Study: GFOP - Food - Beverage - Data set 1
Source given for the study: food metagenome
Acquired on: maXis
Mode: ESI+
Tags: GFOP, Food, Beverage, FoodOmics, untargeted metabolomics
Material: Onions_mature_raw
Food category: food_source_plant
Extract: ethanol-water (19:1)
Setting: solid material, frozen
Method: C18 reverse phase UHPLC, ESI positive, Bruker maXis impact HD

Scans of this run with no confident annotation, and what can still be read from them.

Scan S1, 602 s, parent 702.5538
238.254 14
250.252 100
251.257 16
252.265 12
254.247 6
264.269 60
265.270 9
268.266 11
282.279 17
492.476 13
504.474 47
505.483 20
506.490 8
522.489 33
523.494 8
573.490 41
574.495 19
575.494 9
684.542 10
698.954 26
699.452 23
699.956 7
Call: Ion C39H76NO9+, likely [M+H]+ of C39H75NO9; structure open. Confidence 0.93.
Fragment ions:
- 250.252 C17H32N+
- 254.247 C16H32NO+
- 264.269 C18H34N+
- 282.279 C18H36NO+
- 492.476 C32H62NO2+
- 522.489 C33H64NO3+
- 573.490 C37H65O4+
- 684.542 C39H74NO8+

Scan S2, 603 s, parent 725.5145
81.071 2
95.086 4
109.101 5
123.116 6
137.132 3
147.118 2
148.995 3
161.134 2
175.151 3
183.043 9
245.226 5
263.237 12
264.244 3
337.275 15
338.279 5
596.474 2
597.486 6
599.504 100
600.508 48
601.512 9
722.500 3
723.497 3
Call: Ion C41H74O8P+, likely [M+H]+ of C41H73O8P; structure open. Confidence 0.98.
Fragment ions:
- 95.086 C7H11+
- 109.101 C8H13+
- 123.116 C9H15+
- 183.043 C5H12O5P+
- 245.226 C18H29+
- 263.237 C18H31O+
- 337.275 C21H37O3+
- 599.504 C39H67O4+
Ranked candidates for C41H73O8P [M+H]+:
- CCCCCC=CCC=CCCCCCCCC(=O)OCC(COP(=O)(O)OCC)OC(=O)CCCCCCCC=CCC=CCCCCC: 30%
- CCC=CCC=CCC=CCCCCCCCCCC(=O)OC(COC(=O)CCCCCCCC=CCCCCCC)COP(=O)(O)OCC: 9%
- not listed: 61%

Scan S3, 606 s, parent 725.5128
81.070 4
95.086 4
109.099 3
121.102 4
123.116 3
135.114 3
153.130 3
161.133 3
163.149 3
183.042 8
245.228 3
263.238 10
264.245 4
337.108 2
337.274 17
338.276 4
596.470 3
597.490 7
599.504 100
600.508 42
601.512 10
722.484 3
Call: Ion C41H74O8P+, likely [M+H]+ of C41H73O8P; structure open. Confidence 0.98.
Fragment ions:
- 183.042 C5H12O5P+
- 337.274 C21H37O3+
- 597.490 C39H65O4+
- 599.504 C39H67O4+
Ranked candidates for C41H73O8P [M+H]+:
- CCCCCC=CCC=CCCCCCCCC(=O)OCC(COP(=O)(O)OCC)OC(=O)CCCCCCCC=CCC=CCCCCC: 30%
- CCC=CCC=CCC=CCCCCCCCCCC(=O)OC(COC(=O)CCCCCCCC=CCCCCCC)COP(=O)(O)OCC: 9%
- not listed: 61%

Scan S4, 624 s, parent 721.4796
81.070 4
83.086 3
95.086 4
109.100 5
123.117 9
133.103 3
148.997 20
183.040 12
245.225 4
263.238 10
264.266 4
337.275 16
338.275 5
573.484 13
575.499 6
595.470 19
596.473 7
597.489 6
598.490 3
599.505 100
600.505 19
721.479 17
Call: Best ion formula, uncertain: C39H71NaO8P+.

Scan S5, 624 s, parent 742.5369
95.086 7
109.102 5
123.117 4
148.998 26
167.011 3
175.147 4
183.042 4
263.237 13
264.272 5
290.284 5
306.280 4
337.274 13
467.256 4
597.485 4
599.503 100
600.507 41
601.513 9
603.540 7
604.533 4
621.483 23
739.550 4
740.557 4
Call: Tentatively CCCCCC=CCC=CCCCCCCCC(=O)OCC(COP(=O)(O)OCC)OC(=O)CCCCCCCC=CCC=CCCCCC or a related isomer (C41H73O8P, [M+NH4]+). Confidence 0.61.
Fragment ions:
- 95.086 C7H11+
- 183.042 C5H12O5P+
- 263.237 C18H31O+
- 290.284 C20H36N+
- 337.274 C21H37O3+
- 597.485 C32H70O7P+
- 599.503 C39H67O4+
- 621.483 C34H70O7P+
Ranked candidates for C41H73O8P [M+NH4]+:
- CCCCCC=CCC=CCCCCCCCC(=O)OCC(COP(=O)(O)OCC)OC(=O)CCCCCCCC=CCC=CCCCCC: 61%
- CCCC=CCC=CCCCCCCCC(=O)OCC(COP(=O)(O)OCC)OC(=O)CCCCCCCCCC=CCC=CCCCCC: 3%
- not listed: 36%

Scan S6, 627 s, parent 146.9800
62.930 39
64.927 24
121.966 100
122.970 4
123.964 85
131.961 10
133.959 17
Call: Reads as inorganic or metal-containing ion. Confidence 0.80.

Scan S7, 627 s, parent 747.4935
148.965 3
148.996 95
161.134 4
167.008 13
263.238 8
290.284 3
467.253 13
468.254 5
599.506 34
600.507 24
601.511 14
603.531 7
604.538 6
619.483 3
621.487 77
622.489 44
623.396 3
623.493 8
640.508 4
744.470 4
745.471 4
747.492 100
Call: Composition C41H73NaO8P+; not identified further.

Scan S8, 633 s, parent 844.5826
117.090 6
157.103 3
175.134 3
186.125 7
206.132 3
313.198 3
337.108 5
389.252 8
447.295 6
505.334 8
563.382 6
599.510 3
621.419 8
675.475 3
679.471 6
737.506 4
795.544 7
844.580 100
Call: Best ion formula, uncertain: C49H83NO8P+. This scan alone may not settle the call.
